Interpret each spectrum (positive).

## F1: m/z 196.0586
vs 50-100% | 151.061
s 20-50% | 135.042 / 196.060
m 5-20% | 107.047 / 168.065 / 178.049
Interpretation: Ion C9H10NO4+, likely [M+H]+ of C9H9NO4; structure open. (p = 0.83). It comes off at 87 s.
Peaks: 196.060: C9H10NO4+ precursor; 178.049: C9H8NO3+ loss of H2O; 168.065: C8H10NO3+ loss of CO; 135.042: C8H7O2+ loss of CH3NO2; 107.047: C7H7O+ loss of C2H3NO3

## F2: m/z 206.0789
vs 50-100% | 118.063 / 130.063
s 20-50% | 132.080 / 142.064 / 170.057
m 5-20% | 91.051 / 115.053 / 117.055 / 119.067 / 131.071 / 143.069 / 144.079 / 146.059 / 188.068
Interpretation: Likely Indolelactic acid, O=C(O)C(O)Cc1c[nH]c2ccccc12 (C11H11NO3, [M+H]+). Likely class: Indoles and derivatives. (p = 0.90). It comes off at 165 s.
Chance of each structure for C11H11NO3 [M+H]+: Indolelactic acid, O=C(O)C(O)Cc1c[nH]c2ccccc12 (0.90); none of these (0.10)
Peaks: 188.068: C11H10NO2+ loss of H2O; 170.057: C11H8NO+ loss of 2 H2O; 146.059: C9H8NO+ loss of C2H4O2; 144.079: C10H10N+ loss of CH2O3; 142.064: C10H8N+ loss of CH2O2 + H2O; 132.080: C9H10N+ loss of C2H2O3; 130.063: C9H8N+ indolylmethyl (quinolinium); 118.063: C8H8N+ loss of C3H4O3; 115.053: C9H7+ loss of C2H5NO3

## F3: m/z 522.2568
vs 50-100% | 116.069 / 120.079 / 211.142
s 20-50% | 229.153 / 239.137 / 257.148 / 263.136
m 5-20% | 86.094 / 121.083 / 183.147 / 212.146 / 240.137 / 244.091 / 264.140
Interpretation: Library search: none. Formula: undetermined. Fragments with one fitting formula: 116.069 C5H10NO2+. It comes off at 197 s.

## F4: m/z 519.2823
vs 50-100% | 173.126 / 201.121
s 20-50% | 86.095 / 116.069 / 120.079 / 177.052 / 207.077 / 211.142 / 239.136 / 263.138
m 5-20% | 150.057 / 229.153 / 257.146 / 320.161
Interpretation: Ion C26H39N4O7+, likely [M+H]+ of C26H38N4O7; structure open. A better scan would help confirm this. (p = 0.80). It comes off at 198 s.
Peaks: 257.146: C12H21N2O4+; 239.136: C12H19N2O3+; 229.153: C11H21N2O3+; 211.142: C11H19N2O2+; 207.077: C15H11O+; 201.121: C9H17N2O3+; 177.052: C10H9O3+; 173.126: C8H17N2O2+; 120.079: C8H10N+; 116.069: C5H10NO2+; 86.095: C5H12N+

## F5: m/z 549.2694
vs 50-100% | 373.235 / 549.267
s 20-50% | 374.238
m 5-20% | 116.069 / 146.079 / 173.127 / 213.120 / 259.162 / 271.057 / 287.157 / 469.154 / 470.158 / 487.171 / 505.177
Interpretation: Ion C27H42NaO10+, likely [M+Na]+ of C27H42O10; structure open. Likely class: Steroids and steroid derivatives. A better scan would help confirm this. (p = 0.90). It comes off at 215 s.
Peaks: 549.267: C27H42NaO10+ precursor; 287.157: C16H24NaO3+; 259.162: C15H24NaO2+

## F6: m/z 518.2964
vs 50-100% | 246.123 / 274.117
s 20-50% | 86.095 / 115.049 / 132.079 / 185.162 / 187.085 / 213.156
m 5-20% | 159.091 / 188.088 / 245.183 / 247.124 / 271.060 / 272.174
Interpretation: Ion C26H40N5O6+, likely [M+H]+ of C26H39N5O6; structure open. Likely class: Polypeptides. A better scan would help confirm this. (p = 0.93). It comes off at 236 s.
Peaks: 274.117: C14H16N3O3+; 272.174: C16H22N3O+; 246.123: C13H16N3O2+; 245.183: C12H25N2O3+; 187.085: C11H11N2O+; 185.162: C10H21N2O+; 159.091: C10H11N2+; 132.079: C9H10N+; 115.049: C4H7N2O2+; 86.095: C5H12N+

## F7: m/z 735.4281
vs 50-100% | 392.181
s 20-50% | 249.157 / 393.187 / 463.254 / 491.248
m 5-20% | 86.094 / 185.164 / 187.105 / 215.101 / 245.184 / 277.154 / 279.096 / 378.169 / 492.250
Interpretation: Tentative composition C36H59N6O10+. Another ion of the same compound would help confirm this. (p = 0.73). It comes off at 240 s.
Peaks: 491.248: C24H35N4O7+; 249.157: C14H21N2O2+; 245.184: C12H25N2O3+; 187.105: C8H15N2O3+; 185.164: C10H21N2O+; 86.094: C5H12N+

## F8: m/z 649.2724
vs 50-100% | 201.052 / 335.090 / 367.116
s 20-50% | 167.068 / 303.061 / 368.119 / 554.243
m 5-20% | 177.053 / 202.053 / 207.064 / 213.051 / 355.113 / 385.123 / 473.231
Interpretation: Ion C35H41N2O10+, likely [M+H]+ of C35H40N2O10; structure open. (p = 0.83). It comes off at 265 s.
Chance of each structure for C35H40N2O10 [M+H]+: COc1cc(C=CC(=O)NCCCCNC(=O)C=Cc2cc(OC)c3c(c2)C(CO)C(c2cc(OC)c(O)c(OC)c2)O3)ccc1O (in silico) (0.10); none of these (0.90)
Peaks: 554.243: C34H36NO6+ loss of CH5NO4; 367.116: C21H19O6+; 335.090: C20H15O5+; 213.051: C13H9O3+; 207.064: C11H11O4+; 201.052: C12H9O3+; 177.053: C10H9O3+; 167.068: C9H11O3+

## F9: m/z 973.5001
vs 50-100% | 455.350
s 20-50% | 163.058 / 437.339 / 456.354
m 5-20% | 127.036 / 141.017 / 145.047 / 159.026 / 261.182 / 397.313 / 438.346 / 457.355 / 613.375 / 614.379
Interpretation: Tentatively CC1(C)CCC2(C(=O)OC3OC(CO)C(O)C(O)C3O)CCC3(C)C(=CCC4C5(C)CCC(OC6OC(C(=O)O)C(O)C(O)C6OC6OC(CO)C(O)C(O)C6O)C(C)(CO)C5CCC43C)C2C1 or a related isomer (C48H76O20, [M+H]+). (p = 0.51). It comes off at 304 s.
Peaks: 613.375: C29H57O13+; 455.350: C30H47O3+; 261.182: C17H25O2+; 163.058: C6H11O5+; 159.026: C6H7O5+; 145.047: C6H9O4+; 141.017: C6H5O4+; 127.036: C6H7O3+

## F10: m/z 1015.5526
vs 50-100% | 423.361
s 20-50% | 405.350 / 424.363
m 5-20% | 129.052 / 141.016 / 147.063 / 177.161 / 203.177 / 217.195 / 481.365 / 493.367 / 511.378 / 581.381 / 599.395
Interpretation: Ion C51H83O20+, likely [M+H]+ of C51H82O20; structure open. (p = 0.89). It comes off at 322 s.
Peaks: 599.395: C29H59O12+; 423.361: C30H47O+; 217.195: C16H25+; 203.177: C15H23+; 177.161: C13H21+; 147.063: C6H11O4+; 141.016: C6H5O4+; 129.052: C6H9O3+

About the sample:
Source: Mus musculus
Acquired on: maXis
Treatment: Salmonella infection
Health: healthy
Time: day 0
Extract: 50% methanol
Sex: female
Method: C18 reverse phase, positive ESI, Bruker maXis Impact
Material: feces
Study: SEED - Mouse Fecal Samples
Tags: mouse, fecal, CMI, SEED
